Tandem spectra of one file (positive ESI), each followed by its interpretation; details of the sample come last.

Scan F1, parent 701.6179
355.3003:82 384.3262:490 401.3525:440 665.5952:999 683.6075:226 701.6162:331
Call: Tentatively CCCCCCC(O)CCCCCCCCCCC(=O)NCc1cccc(CNC(=O)CCCCCCCCCCC(O)CCCCCC)c1 or a related isomer (C44H80N2O4, [M+H]+). Class: Fatty Acyls. RT 9.6 min.
Peak formulas, by exact mass: 355.3003 C25H39O+; 384.3262 C26H42NO+; 401.3525 C26H45N2O+; 665.5952 C44H77N2O2+ (2 H2O lost); 683.6075 C44H79N2O3+ (H2O lost); 701.6162 precursor
Chance of each structure for C44H80N2O4 [M+H]+: CCCCCCC(O)CCCCCCCCCCC(=O)NCc1cccc(CNC(=O)CCCCCCCCCCC(O)CCCCCC)c1 0.55; CCCCCCC(O)CCCCCCCCCCC(=O)NCc1ccc(CNC(=O)CCCCCCCCCCC(O)CCCCCC)cc1 0.05; other 0.40

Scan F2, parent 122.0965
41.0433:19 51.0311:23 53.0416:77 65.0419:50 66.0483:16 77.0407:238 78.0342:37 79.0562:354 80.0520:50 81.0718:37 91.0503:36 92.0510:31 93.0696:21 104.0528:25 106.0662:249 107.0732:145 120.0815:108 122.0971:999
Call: Ion formula C8H12N+; adduct and structure open. A better scan would help confirm this. RT 9.6 min.

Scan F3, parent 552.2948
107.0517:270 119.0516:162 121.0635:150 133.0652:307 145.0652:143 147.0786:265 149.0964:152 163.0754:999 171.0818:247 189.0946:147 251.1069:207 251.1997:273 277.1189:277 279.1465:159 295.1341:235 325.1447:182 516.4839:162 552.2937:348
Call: Ion formula probably C32H42NO7+. RT 9.6 min.
Peak formulas, by exact mass: 133.0652 C9H9O+; 145.0652 C10H9O+; 149.0964 C10H13O+; 163.0754 C10H11O2+; 171.0818 C12H11O+; 251.1069 C17H15O2+; 251.1997 C16H27O2+; 295.1341 C19H19O3+; 325.1447 C20H21O4+; 552.2937 precursor

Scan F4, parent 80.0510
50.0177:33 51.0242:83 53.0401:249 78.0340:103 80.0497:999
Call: Ion formula C5H6N+; adduct and structure open. RT 9.6 min.

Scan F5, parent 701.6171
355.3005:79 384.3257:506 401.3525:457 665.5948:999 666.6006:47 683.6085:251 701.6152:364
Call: Tentatively CCCCCCC(O)CCCCCCCCCCC(=O)NCc1cccc(CNC(=O)CCCCCCCCCCC(O)CCCCCC)c1 or a related isomer (C44H80N2O4, [M+H]+). RT 9.7 min.
Peak formulas, by exact mass: 355.3005 C25H39O+; 384.3257 C26H42NO+; 401.3525 C26H45N2O+; 665.5948 C44H77N2O2+ (2 H2O lost); 683.6085 C44H79N2O3+ (H2O lost); 701.6152 precursor
Chance of each structure for C44H80N2O4 [M+H]+: CCCCCCC(O)CCCCCCCCCCC(=O)NCc1cccc(CNC(=O)CCCCCCCCCCC(O)CCCCCC)c1 0.55; CCCCCCC(O)CCCCCCCCCCC(=O)NCc1ccc(CNC(=O)CCCCCCCCCCC(O)CCCCCC)cc1 0.05; other 0.40

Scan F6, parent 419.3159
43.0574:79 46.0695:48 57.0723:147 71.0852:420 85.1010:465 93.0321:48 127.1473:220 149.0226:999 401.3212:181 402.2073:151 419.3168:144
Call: Formula candidates: C26H43O4+ (score 0.74, explains 54%). If right, neutral C26H42O4, [M+H]+. Under C26H43O4+: assigned ions: 149.0226 C8H5O3+, 127.1473 C9H19+, 85.1010 C6H13+, 71.0852 C5H11+. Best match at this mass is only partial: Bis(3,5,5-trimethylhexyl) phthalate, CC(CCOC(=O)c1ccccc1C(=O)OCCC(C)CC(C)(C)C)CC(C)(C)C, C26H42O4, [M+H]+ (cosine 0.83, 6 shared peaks). RT 9.7 min.

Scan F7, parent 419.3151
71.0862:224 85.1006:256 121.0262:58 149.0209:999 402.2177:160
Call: Ion formula C26H43O4+; adduct and structure open. A better scan would help confirm this. Much of the strong signal is not assigned to this ion. RT 9.6 min.

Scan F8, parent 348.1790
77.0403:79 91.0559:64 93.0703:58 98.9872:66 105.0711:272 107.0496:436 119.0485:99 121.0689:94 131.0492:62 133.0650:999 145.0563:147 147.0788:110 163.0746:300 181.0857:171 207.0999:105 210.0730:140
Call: C19H26NO5+; most likely C19H22O5 as [M+NH4]+. No structure assigned. RT 9.6 min.
Peak formulas, by exact mass: 93.0703 C7H9+; 105.0711 C8H9+; 107.0496 C7H7O+; 119.0485 C8H7O+; 131.0492 C9H7O+; 133.0650 C9H9O+; 163.0746 C10H11O2+; 181.0857 C10H13O3+
Chance of each structure for C19H22O5 [M+NH4]+: OCC(O)COc1ccc(Cc2ccc(OCC3CO3)cc2)cc1 0.13; OCC(O)COc1ccccc1Cc1ccccc1OCC1CO1 0.06; OCC(O)COc1ccccc1Cc1ccc(OCC2CO2)cc1 0.05; other 0.76

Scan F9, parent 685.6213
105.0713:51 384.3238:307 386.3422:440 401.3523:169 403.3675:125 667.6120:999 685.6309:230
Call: C44H81N2O3+; most likely C44H80N2O3 as [M+H]+. No structure assigned. RT 9.6 min.
Peak formulas, by exact mass: 105.0713 C8H9+; 386.3422 C26H44NO+; 401.3523 C26H45N2O+; 403.3675 C26H47N2O+; 667.6120 C44H79N2O2+ (H2O lost); 685.6309 precursor
Chance of each structure for C44H80N2O3 [M+H]+: CCCCCCCCCCCCCCCCCC(=O)NCc1cccc(CNC(=O)CCCCCCCCCCC(O)CCCCCC)c1 0.23; CCCCCCCCCCCCCCCCCC(=O)NCc1cccc(CNC(=O)CCCCCCCCCCCCCCCCCO)c1 (in silico) 0.03; other 0.74

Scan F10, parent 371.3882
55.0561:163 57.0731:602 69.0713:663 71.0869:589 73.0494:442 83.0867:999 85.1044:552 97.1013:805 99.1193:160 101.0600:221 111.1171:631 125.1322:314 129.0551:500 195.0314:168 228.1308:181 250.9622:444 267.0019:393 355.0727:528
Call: Ion formula C24H51O2+; adduct and structure open. A better scan would help confirm this. RT 9.6 min.

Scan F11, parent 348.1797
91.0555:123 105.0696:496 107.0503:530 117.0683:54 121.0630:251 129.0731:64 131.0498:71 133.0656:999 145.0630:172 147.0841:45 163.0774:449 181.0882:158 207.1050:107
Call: C19H26NO5+; most likely C19H22O5 as [M+NH4]+. No structure assigned. RT 9.6 min.
Peak formulas, by exact mass: 91.0555 C7H7+; 105.0696 C8H9+; 107.0503 C7H7O+; 131.0498 C9H7O+; 133.0656 C9H9O+; 181.0882 C13H11N+•
Chance of each structure for C19H22O5 [M+NH4]+: OCC(O)COc1ccc(Cc2ccc(OCC3CO3)cc2)cc1 0.14; OCC(O)COc1ccccc1Cc1ccccc1OCC1CO1 0.06; OCC(O)COc1ccccc1Cc1ccc(OCC2CO2)cc1 0.05; other 0.75

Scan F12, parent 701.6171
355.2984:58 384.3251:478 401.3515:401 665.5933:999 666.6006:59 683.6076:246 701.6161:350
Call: Ion formula probably C44H81N2O4+. RT 9.6 min.
Peak formulas, by exact mass: 384.3251 C26H42NO+; 683.6076 C44H79N2O3+ (H2O lost); 701.6161 precursor

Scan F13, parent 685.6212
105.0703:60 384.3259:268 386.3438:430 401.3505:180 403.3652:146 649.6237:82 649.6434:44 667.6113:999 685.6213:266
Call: C44H81N2O3+; most likely C44H80N2O3 as [M+H]+. No structure assigned. RT 9.6 min.
Peak formulas, by exact mass: 105.0703 C8H9+; 384.3259 C26H42NO+; 386.3438 C26H44NO+; 667.6113 C44H79N2O2+ (H2O lost); 685.6213 precursor
Chance of each structure for C44H80N2O3 [M+H]+: CCCCCCCCCCCCCCCCCC(=O)NCc1cccc(CNC(=O)CCCCCCCCCCC(O)CCCCCC)c1 0.23; CCCCCCCCCCCCCCCCCC(=O)NCc1cccc(CNC(=O)CCCCCCCCCCCCCCCCCO)c1 (in silico) 0.03; other 0.74

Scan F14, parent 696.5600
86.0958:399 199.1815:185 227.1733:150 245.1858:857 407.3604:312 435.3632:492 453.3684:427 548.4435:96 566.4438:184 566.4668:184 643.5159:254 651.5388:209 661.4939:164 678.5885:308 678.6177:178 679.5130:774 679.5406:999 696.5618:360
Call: C38H74N5O6+; most likely C38H70N4O6 as [M+NH4]+. No structure assigned. A better scan would help confirm this. RT 9.7 min.
Peak formulas, by exact mass: 86.0958 C5H12N+; 199.1815 C11H23N2O+; 245.1858 C12H25N2O3+; 407.3604 C20H47N4O4+; 566.4438 C33H60NO6+; 643.5159 C38H67N4O4+ (2 H2O + NH3 lost); 651.5388 C37H71N4O5+ (CH3NO lost); 679.5406 C38H71N4O6+ (NH3 lost); 696.5618 precursor

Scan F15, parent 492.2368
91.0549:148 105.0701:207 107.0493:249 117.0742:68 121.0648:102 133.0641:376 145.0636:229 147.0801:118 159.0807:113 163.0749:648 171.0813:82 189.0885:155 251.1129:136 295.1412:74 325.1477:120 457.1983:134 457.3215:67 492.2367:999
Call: C29H34NO6+; most likely C29H30O6 as [M+NH4]+. No structure assigned. RT 9.7 min.
Peak formulas, by exact mass: 91.0549 C7H7+; 105.0701 C8H9+; 107.0493 C7H7O+; 121.0648 C8H9O+; 133.0641 C9H9O+; 147.0801 C10H11O+; 159.0807 C11H11O+; 163.0749 C10H11O2+; 171.0813 C12H11O+; 295.1412 C15H21NO5+•; 325.1477 C23H19NO+•; 492.2367 precursor
Chance of each structure for C29H30O6 [M+NH4]+: c1ccc(OCC2CO2)c(Cc2cccc(Cc3ccccc3OCC3CO3)c2OCC2CO2)c1 0.09; CC(c1ccc(OCC2CO2)cc1)(c1ccc(OCC2CO2)cc1)c1ccc(OCC2CO2)cc1 0.06; c1cc(OCC2CO2)ccc1Cc1ccc(Cc2ccc(OCC3CO3)cc2)c(OCC2CO2)c1 0.04; other 0.81

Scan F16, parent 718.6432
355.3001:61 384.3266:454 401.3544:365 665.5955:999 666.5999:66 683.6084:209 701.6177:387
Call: C44H84N3O4+; most likely C44H80N2O4 as [M+NH4]+. No structure assigned. RT 9.7 min.
Peak formulas, by exact mass: 355.3001 C25H39O+; 384.3266 C26H42NO+; 401.3544 C26H45N2O+; 665.5955 C44H77N2O2+ (2 H2O + NH3 lost); 683.6084 C44H79N2O3+ (H2O + NH3 lost); 701.6177 C44H81N2O4+ (NH3 lost)
Chance of each structure for C44H80N2O4 [M+NH4]+: CCCCCCC(O)CCCCCCCCCCC(=O)NCc1cccc(CNC(=O)CCCCCCCCCCC(O)CCCCCC)c1 0.30; CCCCCCC(O)CCCCCCCCCCC(=O)NCc1ccc(CNC(=O)CCCCCCCCCCC(O)CCCCCC)cc1 0.08; other 0.62

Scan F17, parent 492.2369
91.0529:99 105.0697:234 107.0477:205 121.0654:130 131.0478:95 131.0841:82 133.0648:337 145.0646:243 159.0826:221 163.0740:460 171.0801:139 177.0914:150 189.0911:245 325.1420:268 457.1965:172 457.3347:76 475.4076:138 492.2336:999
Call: By mass alone: 105.0697 C8H9+. RT 9.6 min.

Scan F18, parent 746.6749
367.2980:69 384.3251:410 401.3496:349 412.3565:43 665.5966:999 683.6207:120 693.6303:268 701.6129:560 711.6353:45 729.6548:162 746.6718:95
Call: Ion formula probably C46H88N3O4+. This ion alone may not settle the call. RT 9.6 min.
Peak formulas, by exact mass: 412.3565 C23H46N3O3+; 665.5966 C44H77N2O2+ (C2H11NO2 lost); 683.6207 C45H81NO3+•; 693.6303 C46H81N2O2+ (2 H2O + NH3 lost); 729.6548 C46H85N2O4+ (NH3 lost); 746.6718 precursor

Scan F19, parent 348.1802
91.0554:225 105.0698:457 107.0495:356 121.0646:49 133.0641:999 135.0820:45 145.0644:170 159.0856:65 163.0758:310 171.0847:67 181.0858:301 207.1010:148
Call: C19H26NO5+; most likely C19H22O5 as [M+NH4]+. No structure assigned. RT 9.7 min.
Peak formulas, by exact mass: 91.0554 C7H7+; 105.0698 C8H9+; 107.0495 C7H7O+; 121.0646 C8H9O+; 133.0641 C9H9O+; 135.0820 C9H11O+; 145.0644 C10H9O+; 163.0758 C10H11O2+; 181.0858 C10H13O3+; 207.1010 C12H15O3+
Chance of each structure for C19H22O5 [M+NH4]+: OCC(O)COc1ccc(Cc2ccc(OCC3CO3)cc2)cc1 0.14; OCC(O)COc1ccccc1Cc1ccccc1OCC1CO1 0.06; OCC(O)COc1ccccc1Cc1ccc(OCC2CO2)cc1 0.05; other 0.75

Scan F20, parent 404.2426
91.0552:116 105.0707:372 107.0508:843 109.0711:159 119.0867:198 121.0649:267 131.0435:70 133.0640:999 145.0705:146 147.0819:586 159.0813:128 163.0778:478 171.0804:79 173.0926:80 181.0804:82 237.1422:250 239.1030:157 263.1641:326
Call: C23H34NO5+; most likely C23H30O5 as [M+NH4]+. No structure assigned. RT 9.6 min.
Peak formulas, by exact mass: 91.0552 C7H7+; 105.0707 C8H9+; 119.0867 C9H11+; 121.0649 C8H9O+; 133.0640 C9H9O+; 147.0819 C10H11O+; 159.0813 C11H11O+; 171.0804 C12H11O+; 263.1641 C16H23O3+

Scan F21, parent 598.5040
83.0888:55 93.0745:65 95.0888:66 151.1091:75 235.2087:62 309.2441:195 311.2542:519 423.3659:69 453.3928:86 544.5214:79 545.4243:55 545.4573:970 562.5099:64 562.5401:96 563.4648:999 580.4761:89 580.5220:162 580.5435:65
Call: C35H68NO6+; most likely C35H64O6 as [M+NH4]+. No structure assigned. A better scan would help confirm this. RT 9.7 min.
Peak formulas, by exact mass: 309.2441 C19H33O3+; 453.3928 C28H53O4+; 545.4573 C35H61O4+ (2 H2O + NH3 lost); 563.4648 C35H63O5+ (H2O + NH3 lost)

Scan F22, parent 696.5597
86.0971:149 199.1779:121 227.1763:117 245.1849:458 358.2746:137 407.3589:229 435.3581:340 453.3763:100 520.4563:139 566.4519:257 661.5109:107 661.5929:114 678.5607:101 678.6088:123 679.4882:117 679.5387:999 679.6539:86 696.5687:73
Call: C38H74N5O6+; most likely C38H70N4O6 as [M+NH4]+. No structure assigned. A better scan would help confirm this. RT 9.6 min.
Peak formulas, by exact mass: 86.0971 C5H12N+; 227.1763 C12H23N2O2+; 358.2746 C23H36NO2+; 407.3589 C20H47N4O4+; 566.4519 C32H60N3O5+; 679.5387 C38H71N4O6+ (NH3 lost); 696.5687 precursor
Chance of each structure for C38H70N4O6 [M+NH4]+: CCCCCCCCCCCC1CC(=O)NC(CC(C)C)C(=O)NC(CC(C)C)C(=O)NC(CC(C)C)C(=O)NC(CC(C)C)C(=O)O1 (in silico) 0.07; CC(C)CCCCCCCCC1CC(=O)NC(CC(C)C)C(=O)NC(CC(C)C)C(=O)NC(CC(C)C)C(=O)NC(CC(C)C)C(=O)O1 (in silico) 0.03; other 0.90

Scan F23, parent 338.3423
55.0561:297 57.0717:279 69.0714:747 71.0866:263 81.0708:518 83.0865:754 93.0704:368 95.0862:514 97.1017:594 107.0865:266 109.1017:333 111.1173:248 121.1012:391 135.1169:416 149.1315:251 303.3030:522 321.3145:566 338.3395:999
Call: By mass alone: 135.1169 C10H15+, 121.1012 C9H13+, 111.1173 C8H15+, 109.1017 C8H13+, 107.0865 C8H11+, 97.1017 C7H13+, 95.0862 C7H11+, 93.0704 C7H9+, 83.0865 C6H11+, 81.0708 C6H9+, 71.0866 C5H11+. RT 9.8 min.

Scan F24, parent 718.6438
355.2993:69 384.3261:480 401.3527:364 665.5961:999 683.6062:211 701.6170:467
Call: C44H84N3O4+; most likely C44H80N2O4 as [M+NH4]+. No structure assigned. RT 9.6 min.
Peak formulas, by exact mass: 401.3527 C26H45N2O+; 665.5961 C44H77N2O2+ (2 H2O + NH3 lost); 683.6062 C44H79N2O3+ (H2O + NH3 lost); 701.6170 C44H81N2O4+ (NH3 lost)
Chance of each structure for C44H80N2O4 [M+NH4]+: CCCCCCC(O)CCCCCCCCCCC(=O)NCc1cccc(CNC(=O)CCCCCCCCCCC(O)CCCCCC)c1 0.30; CCCCCCC(O)CCCCCCCCCCC(=O)NCc1ccc(CNC(=O)CCCCCCCCCCC(O)CCCCCC)cc1 0.08; other 0.62

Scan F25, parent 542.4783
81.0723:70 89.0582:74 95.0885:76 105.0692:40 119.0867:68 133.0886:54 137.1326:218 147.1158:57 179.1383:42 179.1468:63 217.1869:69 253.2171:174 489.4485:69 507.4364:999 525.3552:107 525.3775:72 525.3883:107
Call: Ion formula probably C32H64NO5+. RT 9.8 min.

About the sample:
Source given for the study: unidentified soil organisms
MS platform: TripleTOF 5600
This injection: material: soil; method: positive mode, TripleTOF 5600
Title: Nitrogen deposition soil samples
Repository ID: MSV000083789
